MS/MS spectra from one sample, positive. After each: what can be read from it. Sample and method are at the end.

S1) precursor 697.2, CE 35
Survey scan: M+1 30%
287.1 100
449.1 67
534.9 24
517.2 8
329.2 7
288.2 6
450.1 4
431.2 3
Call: The ion is C30H33O19+. A better scan would help confirm this. Retention time: 38.1 min.

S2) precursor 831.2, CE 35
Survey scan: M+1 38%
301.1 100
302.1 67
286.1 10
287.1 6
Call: Tentative composition C39H43O20+. A better scan would help confirm this. Retention time: 38.2 min.

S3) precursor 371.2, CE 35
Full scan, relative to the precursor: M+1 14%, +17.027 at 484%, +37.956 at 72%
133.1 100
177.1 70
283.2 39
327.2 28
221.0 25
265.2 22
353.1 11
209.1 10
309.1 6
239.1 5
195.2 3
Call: Tentative composition C16H35O9+. This spectrum alone may not be enough to confirm it. Retention time: 38.0 min.

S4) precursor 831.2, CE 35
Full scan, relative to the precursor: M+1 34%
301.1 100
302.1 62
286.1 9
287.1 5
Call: The ion is C39H43O20+. A better scan would help confirm this. Retention time: 38.2 min.

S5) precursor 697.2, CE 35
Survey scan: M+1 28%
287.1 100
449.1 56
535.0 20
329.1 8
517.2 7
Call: The ion is C30H33O19+. A better scan would help confirm this. Retention time: 38.2 min.
Structure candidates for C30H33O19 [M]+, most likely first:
  Cyanidin 3-O-(6''-malonyl-3''-glucosyl-glucoside), O=C(O)CC(=O)OCC1OC(Oc2cc3c(O)cc(O)cc3[o+]c2-c2ccc(O)c(O)c2)C(O)C(OC2OC(CO)C(O)C(O)C2O)C1O (0.11)
  Cyanidin 3-(6''-malonylglucoside)-5-glucoside, O=C(O)CC(=O)OCC1OC(Oc2cc3c(OC4OC(CO)C(O)C(O)C4O)cc(O)cc3[o+]c2-c2ccc(O)c(O)c2)C(O)C(O)C1O (0.05)
  O=C(O)CC(=O)OCC1OC(Oc2cc3c(O)cc(O)cc3[o+]c2-c2ccc(O)c(OC3OC(CO)C(O)C(O)C3O)c2)C(O)C(O)C1O (0.04)
  other (0.80)

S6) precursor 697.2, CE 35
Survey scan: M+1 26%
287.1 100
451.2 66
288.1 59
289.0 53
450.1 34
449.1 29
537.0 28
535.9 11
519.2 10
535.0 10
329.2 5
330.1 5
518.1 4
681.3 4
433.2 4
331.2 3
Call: The ion is C30H33O19+. A better scan would help confirm this. Retention time: 38.2 min.

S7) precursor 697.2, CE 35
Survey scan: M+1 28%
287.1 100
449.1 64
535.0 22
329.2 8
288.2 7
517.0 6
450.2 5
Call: The ion is C30H33O19+. A better scan would help confirm this. Retention time: 38.1 min.

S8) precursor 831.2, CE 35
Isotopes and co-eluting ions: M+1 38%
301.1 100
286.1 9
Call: The ion is C39H43O20+. A better scan would help confirm this. Retention time: 38.2 min.

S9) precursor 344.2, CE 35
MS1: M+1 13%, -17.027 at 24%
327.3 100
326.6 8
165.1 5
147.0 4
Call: Tentative composition C14H34NO8+. This spectrum alone may not be enough to confirm it. Retention time: 37.9 min.

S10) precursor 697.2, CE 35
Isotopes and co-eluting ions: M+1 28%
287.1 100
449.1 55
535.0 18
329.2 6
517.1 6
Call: The ion is C30H33O19+. A better scan would help confirm this. Retention time: 38.3 min.

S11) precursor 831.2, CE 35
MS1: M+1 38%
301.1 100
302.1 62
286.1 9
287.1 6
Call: Likely formula C39H43O20 ([M]+, ion C39H43O20+). Class: Flavonoids. A better scan would help confirm this. Retention time: 38.2 min.
Structure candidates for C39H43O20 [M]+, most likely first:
  Alatanin 2, COc1cc(-c2[o+]c3cc(O)cc(O)c3cc2OC2OC(COC3OC(CO)C(O)C(O)C3O)C(OC(=O)C=Cc3cc(OC)c(O)c(OC)c3)C(O)C2O)ccc1O (0.07)
  COc1cc(-c2[o+]c3cc(O)cc(OC4OC(CO)C(O)C(O)C4O)c3cc2OC2OC(COC(=O)C=Cc3cc(OC)c(O)c(OC)c3)C(O)C(O)C2O)ccc1O (in silico) (0.05)
  COc1cc(-c2[o+]c3cc(O)cc(O)c3cc2OC2OC(COC3OC(COC(=O)C=Cc4cc(OC)c(O)c(OC)c4)C(O)C(O)C3O)C(O)C(O)C2O)ccc1O (in silico) (0.03)
  other (0.85)

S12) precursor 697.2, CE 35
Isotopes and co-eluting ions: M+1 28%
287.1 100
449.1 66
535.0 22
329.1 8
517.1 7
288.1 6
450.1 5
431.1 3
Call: The ion is C30H33O19+. A better scan would help confirm this. Retention time: 38.2 min.

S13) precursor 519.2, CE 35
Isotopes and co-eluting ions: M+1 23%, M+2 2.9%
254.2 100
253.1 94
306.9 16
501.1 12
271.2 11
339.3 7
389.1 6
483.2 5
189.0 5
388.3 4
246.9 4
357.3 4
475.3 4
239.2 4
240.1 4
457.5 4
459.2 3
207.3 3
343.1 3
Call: Tentative composition C24H39O12+. This spectrum alone may not be enough to confirm it. Retention time: 38.3 min.

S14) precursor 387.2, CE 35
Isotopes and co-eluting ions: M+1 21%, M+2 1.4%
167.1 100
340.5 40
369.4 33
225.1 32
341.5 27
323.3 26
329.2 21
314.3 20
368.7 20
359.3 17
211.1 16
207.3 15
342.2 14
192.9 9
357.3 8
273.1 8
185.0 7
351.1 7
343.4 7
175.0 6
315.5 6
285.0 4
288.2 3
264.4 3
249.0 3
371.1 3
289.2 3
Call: Tentative composition C19H31O8+. This spectrum alone may not be enough to confirm it. Retention time: 38.3 min.

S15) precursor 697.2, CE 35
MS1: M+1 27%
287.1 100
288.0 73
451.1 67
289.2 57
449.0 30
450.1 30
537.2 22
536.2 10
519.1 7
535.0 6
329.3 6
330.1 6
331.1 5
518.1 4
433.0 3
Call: The ion is C30H33O19+. A better scan would help confirm this. Retention time: 38.3 min.

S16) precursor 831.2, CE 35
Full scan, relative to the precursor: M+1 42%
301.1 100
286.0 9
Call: Tentative composition C39H43O20+. A better scan would help confirm this. Retention time: 38.1 min.

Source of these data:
Listed for the study as a whole: Petroselinum crispum, blank sample
MS platform: LTQ-FT (Thermo Fisher Scientific)
Sample metadata: tissue: shoot; organism: Petroselinum crispum; treatment: greenhouse grown, 15N labeled; cultivar: Paramount
Title: LC-MS analysis of parsley
